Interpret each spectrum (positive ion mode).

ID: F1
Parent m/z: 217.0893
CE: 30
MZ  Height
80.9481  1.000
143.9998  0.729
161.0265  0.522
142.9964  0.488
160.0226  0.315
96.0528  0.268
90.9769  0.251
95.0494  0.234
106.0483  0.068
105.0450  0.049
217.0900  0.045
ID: Mass differences fit C4H8 to 161.0265. Small ions: 95.0494 C6H7O+. Retention 4.5 min.

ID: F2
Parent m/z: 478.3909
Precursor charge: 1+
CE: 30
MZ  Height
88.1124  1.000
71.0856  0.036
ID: Ion formula probably C29H52NO4+. Retention 4.6 min.

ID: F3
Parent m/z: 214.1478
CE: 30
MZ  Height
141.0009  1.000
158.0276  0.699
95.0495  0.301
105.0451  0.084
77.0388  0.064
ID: Not annotated. The spectrum may be mixed. Retention 4.6 min.

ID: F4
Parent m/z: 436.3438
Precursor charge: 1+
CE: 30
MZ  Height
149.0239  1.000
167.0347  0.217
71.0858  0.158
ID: Assigned ions: 167.0347 C8H7O4+, 149.0239 C8H5O3+. C26H46NO4+; most likely C26H42O4 as [M+NH4]+. No structure assigned. Class: Benzene and substituted derivatives. Retention 4.6 min.
Ranked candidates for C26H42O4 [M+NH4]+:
- Dinonyl phthalate, CCCCCCCCCOC(=O)c1ccccc1C(=O)OCCCCCCCCC: 11%
- Octyl decyl phthalate, CCCCCCCCCCOC(=O)c1ccccc1C(=O)OCCCCCCCC: 5%
- 1-O-heptyl 2-O-undecyl benzene-1,2-dicarboxylate, CCCCCCCCCCCOC(=O)c1ccccc1C(=O)OCCCCCCC: 4%
- bis(2-ethylheptyl) benzene-1,2-dicarboxylate, CCCCCC(CC)COC(=O)c1ccccc1C(=O)OCC(CC)CCCCC: 3%
- none of these: 77%

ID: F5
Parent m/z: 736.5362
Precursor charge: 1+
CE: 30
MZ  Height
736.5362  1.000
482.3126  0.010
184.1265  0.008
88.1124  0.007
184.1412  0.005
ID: Tentatively the lipid HexCer 34:2;O3 (C40H75NO9, [M+Na]+). Another ion of the same compound would help confirm this. Retention 4.6 min.

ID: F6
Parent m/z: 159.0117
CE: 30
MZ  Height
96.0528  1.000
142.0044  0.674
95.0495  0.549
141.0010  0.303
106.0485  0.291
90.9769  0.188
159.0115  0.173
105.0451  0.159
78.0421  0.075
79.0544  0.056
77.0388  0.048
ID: Mass differences fit H2O to 141.0010. Ion formula C6H7O3S+; adduct and structure open. Much of the strong signal is not assigned to this ion. The spectrum may be mixed. Retention 4.6 min.

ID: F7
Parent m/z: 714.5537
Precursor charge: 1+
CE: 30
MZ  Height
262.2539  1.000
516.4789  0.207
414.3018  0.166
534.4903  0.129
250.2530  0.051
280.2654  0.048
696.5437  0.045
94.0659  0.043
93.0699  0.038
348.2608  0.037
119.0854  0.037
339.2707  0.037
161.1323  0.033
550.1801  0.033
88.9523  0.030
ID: Mass differences fit C6H12O6 to 534.4903. Probably HexCer 34:2;O3, C40H75NO9, as [M+H]+. Retention 4.6 min.

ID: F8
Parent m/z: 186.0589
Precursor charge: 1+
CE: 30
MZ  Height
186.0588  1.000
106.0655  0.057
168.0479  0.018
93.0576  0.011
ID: Mass differences fit H2O to 168.0479. Ion formula probably C8H12NO2S+. This spectrum alone may not be enough to confirm it. Retention 4.6 min.

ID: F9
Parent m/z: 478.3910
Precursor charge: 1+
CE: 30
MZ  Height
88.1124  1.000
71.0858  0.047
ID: Peaks explained: 88.1124 C5H14N+, 71.0858 C5H11+. Ion formula probably C29H52NO4+. Retention 4.6 min.

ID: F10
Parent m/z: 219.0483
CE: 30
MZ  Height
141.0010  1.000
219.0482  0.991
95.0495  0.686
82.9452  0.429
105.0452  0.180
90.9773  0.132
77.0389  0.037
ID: Mass differences fit C6H6 to 141.0010. Fragments: 141.0010 C6H5O2S+, 95.0495 C6H7O+. [M+H]+ of C12H10O2S, probably Diphenylsulfone, O=S(=O)(c1ccccc1)c1ccccc1. Retention 4.6 min.
Ranked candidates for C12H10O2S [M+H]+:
- Diphenylsulfone, O=S(=O)(c1ccccc1)c1ccccc1: 87%
- none of these: 13%

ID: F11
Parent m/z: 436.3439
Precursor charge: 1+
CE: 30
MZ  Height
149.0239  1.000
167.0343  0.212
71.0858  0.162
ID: Assigned ions: 167.0343 C8H7O4+, 149.0239 C8H5O3+. C26H46NO4+; most likely C26H42O4 as [M+NH4]+. No structure assigned. Class: Benzene and substituted derivatives. Retention 4.6 min.
Ranked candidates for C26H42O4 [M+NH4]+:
- Dinonyl phthalate, CCCCCCCCCOC(=O)c1ccccc1C(=O)OCCCCCCCCC: 11%
- Octyl decyl phthalate, CCCCCCCCCCOC(=O)c1ccccc1C(=O)OCCCCCCCC: 5%
- 1-O-heptyl 2-O-undecyl benzene-1,2-dicarboxylate, CCCCCCCCCCCOC(=O)c1ccccc1C(=O)OCCCCCCC: 4%
- bis(2-ethylheptyl) benzene-1,2-dicarboxylate, CCCCCC(CC)COC(=O)c1ccccc1C(=O)OCC(CC)CCCCC: 3%
- none of these: 77%

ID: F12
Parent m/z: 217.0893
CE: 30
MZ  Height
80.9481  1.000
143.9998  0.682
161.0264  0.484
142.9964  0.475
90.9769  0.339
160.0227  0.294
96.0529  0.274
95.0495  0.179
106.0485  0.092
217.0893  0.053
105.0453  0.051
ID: Mass differences fit C4H8 to 161.0264. Small ions: 95.0495 C6H7O+. Retention 4.6 min.

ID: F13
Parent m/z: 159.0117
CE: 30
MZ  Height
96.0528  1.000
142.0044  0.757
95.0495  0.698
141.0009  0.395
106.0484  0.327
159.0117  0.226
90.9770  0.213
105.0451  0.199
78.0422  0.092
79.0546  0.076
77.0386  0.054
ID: Mass differences fit H2O to 141.0009. Main product ions: 141.0009 C6H5O2S+, 95.0495 C6H7O+, 79.0546 C6H7+, 77.0386 C6H5+. Ion formula C6H7O3S+; adduct and structure open. Much of the strong signal is not assigned to this ion. The spectrum may be mixed. Retention 4.6 min.

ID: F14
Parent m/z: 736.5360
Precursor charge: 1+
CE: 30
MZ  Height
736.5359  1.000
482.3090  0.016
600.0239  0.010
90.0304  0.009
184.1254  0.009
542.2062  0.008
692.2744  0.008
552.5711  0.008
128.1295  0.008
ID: Ion formula C40H75NNaO9+; adduct and structure open. Another ion of the same compound would help confirm this. Retention 4.6 min.

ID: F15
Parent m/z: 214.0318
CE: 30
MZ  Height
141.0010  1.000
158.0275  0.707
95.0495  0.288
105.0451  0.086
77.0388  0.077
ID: No annotation. The spectrum may be mixed. Retention 4.6 min.

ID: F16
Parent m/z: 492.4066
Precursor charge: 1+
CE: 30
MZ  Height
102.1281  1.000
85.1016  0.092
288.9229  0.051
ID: Ion formula probably C30H54NO4+. Retention 4.7 min.

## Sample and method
Source: Homo sapiens
Instrument: Thermo Q Exactive Plus Orbitrap
This injection: time: time point 6; method: CSH, positive mode; material: jejunum lumen supernatant; factor: Time point 6
Study: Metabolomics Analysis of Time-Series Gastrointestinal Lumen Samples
